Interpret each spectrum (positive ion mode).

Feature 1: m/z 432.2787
# S >40%
89.0601 [C4H9O2+ (*CCOCCO)]	133.0856 [C6H13O3+ (*CCOCCOCCO)]
# M 10-40%
177.1115 [C8H17O4+ (*CCOCCOCCOCCO)]	415.2538 [C18H39O10+ loss of NH3]	231.0520	151.0397 [C8H7O3+]	261.1099
# W <10%
123.0443 [C7H7O2+]	134.0888	249.0659	103.0380 [C4H7O3+]	87.0444 [C4H7O2+]	279.1272	90.0651	167.0660	175.0923	163.0370	221.1362 [C10H21O5+ (*CCOCCOCCOCCOCCO)]
-> [M+NH4]+ of C18H38O10, probably Nonaethylene glycol, OCCOCCOCCOCCOCCOCCOCCOCCOCCO. Likely class: Organooxygen compounds. Confidence 0.84. Observed at 3.0 min.
Ranked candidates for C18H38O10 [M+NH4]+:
  Nonaethylene glycol, OCCOCCOCCOCCOCCOCCOCCOCCOCCO 84%
  none of these 16%

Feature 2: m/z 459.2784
# S >40%
133.0855 [C6H13O3+ (*CCOCCOCCO)]	89.0604 [C4H9O2+ (*CCOCCO)]
# M 10-40%
177.1112 [C8H17O4+ (*CCOCCOCCOCCO)]
# W <10%
134.0914	249.1092	90.0648	87.0441 [C4H7O2+]	457.2426	251.1268
-> [M+H]+ of C20H42O11, probably decaethylene glycol, OCCOCCOCCOCCOCCOCCOCCOCCOCCOCCO. Confidence 0.89. Observed at 3.1 min.
Ranked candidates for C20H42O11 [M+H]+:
  decaethylene glycol, OCCOCCOCCOCCOCCOCCOCCOCCOCCOCCO 89%
  none of these 11%

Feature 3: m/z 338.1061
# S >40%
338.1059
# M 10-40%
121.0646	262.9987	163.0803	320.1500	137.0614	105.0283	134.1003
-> Tentative composition C18H18NaO5+. What was isolated is the M+1 isotope of that ion. Observed at 3.2 min.

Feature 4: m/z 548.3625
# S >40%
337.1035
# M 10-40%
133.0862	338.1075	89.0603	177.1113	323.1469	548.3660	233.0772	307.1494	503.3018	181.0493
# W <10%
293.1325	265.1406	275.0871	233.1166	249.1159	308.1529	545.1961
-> Tentative composition C24H54NO12+. A better scan would help confirm this. Some main peaks are unassigned, so the spectrum may be mixed. Observed at 3.2 min.

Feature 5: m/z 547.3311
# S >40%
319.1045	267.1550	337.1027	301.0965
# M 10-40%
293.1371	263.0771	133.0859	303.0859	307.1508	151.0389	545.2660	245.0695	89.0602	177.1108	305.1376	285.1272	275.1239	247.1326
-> Ion formula C24H51O13+; adduct and structure open. A better scan would help confirm this. Some main peaks are unassigned, so the spectrum may be mixed. Observed at 3.3 min.

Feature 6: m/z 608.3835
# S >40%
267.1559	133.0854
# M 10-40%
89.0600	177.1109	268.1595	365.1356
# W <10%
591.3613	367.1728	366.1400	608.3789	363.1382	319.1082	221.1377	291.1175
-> Ion formula C26H58NO14+; adduct and structure open. Some main peaks are unassigned, so the spectrum may be mixed. Observed at 3.4 min.

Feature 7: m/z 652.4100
# S >40%
337.1035	133.0857 [C6H13O3+]
# M 10-40%
89.0602 [C4H9O2+]	177.1117 [C8H17O4+]	338.1065	635.3831 [C28H59O15+ loss of NH3]
# W <10%
652.4106 [C28H62NO15+ precursor]	221.1380 [C10H21O5+]	134.0887	636.3867	131.0697	307.1506	175.0958	309.1898	339.1082
-> Ion formula C28H62NO15+; adduct and structure open. Likely class: Organooxygen compounds. Confidence 0.98. Observed at 3.5 min.

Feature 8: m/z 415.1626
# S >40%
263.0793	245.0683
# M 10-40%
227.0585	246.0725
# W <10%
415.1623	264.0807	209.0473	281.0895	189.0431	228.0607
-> Tentative composition C19H27O10+. May be an in-source fragment. Some main peaks are unassigned, so the spectrum may be mixed. Observed at 3.5 min.

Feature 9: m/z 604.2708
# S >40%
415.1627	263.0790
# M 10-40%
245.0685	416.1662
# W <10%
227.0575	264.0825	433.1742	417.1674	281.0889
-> Tentative composition C30H39N5NaO7+. Another ion of the same compound would help confirm this. Confidence 0.62. Observed at 3.6 min.

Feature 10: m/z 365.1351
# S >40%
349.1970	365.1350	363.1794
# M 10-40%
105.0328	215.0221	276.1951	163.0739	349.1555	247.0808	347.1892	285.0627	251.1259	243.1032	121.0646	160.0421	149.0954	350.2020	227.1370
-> Tentative composition C20H22NaO5+. A better scan would help confirm this. Observed at 3.8 min.

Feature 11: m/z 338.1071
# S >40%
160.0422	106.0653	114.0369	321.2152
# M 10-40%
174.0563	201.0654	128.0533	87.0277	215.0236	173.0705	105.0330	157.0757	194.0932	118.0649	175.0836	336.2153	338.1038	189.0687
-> Tentative composition C18H18NaO5+. What was isolated is the M+1 isotope of that ion. Observed at 3.8 min.

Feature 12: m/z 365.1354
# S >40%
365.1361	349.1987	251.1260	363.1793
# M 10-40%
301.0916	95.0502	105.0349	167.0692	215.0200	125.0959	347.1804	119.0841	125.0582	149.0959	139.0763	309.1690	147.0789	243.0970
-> Tentative composition C20H22NaO5+. A better scan would help confirm this. Observed at 3.8 min.

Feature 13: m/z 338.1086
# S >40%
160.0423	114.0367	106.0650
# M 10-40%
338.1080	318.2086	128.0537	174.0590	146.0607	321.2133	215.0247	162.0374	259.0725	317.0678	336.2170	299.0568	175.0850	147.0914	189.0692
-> Fragments with one fitting formula: 106.0650 C7H8N+. No formula scored well. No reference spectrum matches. Observed at 3.8 min.

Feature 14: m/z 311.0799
# S >40%
156.0765 [C6H10N3O2+ (*Nc1cc(OC)nc(OC)n1)]	156.0110 [C6H6NO2S+ (*S(=O)(=O)c1ccc(N)cc1)]
# M 10-40%
108.0442 [C6H6NO+]	311.0797 [C12H15N4O4S+ precursor]	92.0497 [C6H6N+ (*c1ccc(N)cc1)]	245.1024 [C12H13N4O2+ loss of H2O2S]	154.0605 [C6H8N3O2+ (*Nc1cc(OC)nc(OC)n1)]
# W <10%
218.0224 [C6H8N3O4S+ (*S(=O)(=O)Nc1cc(OC)nc(OC)n1)]	155.0683	157.0792	173.0578	149.0586 [C9H9O2+ loss of C3H6N4O2S]	230.0790	141.0530	127.0494	105.0346
-> [M+H]+ of C12H14N4O4S, probably Sulfadimethoxine, COc1cc(NS(=O)(=O)c2ccc(N)cc2)nc(OC)n1. Likely class: Benzene and substituted derivatives. Confidence 0.79. Observed at 3.8 min.
Ranked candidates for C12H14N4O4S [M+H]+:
  Sulfadimethoxine, COc1cc(NS(=O)(=O)c2ccc(N)cc2)nc(OC)n1 79%
  sulphamoprine, COc1cc(OC)nc(NS(=O)(=O)c2ccc(N)cc2)n1 9%
  Sulfadoxine, COc1ncnc(NS(=O)(=O)c2ccc(N)cc2)c1OC 5%
  none of these 7%

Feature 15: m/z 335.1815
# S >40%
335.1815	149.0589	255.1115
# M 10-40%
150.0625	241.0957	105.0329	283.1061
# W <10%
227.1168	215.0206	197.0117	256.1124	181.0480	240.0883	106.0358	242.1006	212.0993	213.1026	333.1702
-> Probably not a sample metabolite as such: calcium adduct ion, CaC17H31N2S+. Confidence 0.55. Observed at 3.9 min.

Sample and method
Organism or sample type: Homo sapiens
MS platform: maXis
Preparation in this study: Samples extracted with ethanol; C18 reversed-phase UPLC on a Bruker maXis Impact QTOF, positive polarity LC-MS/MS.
Sample: clinical group: healthy late preterm infant; method: C18 RP-UPLC maXis Impact positive mode; material: feces
Keywords: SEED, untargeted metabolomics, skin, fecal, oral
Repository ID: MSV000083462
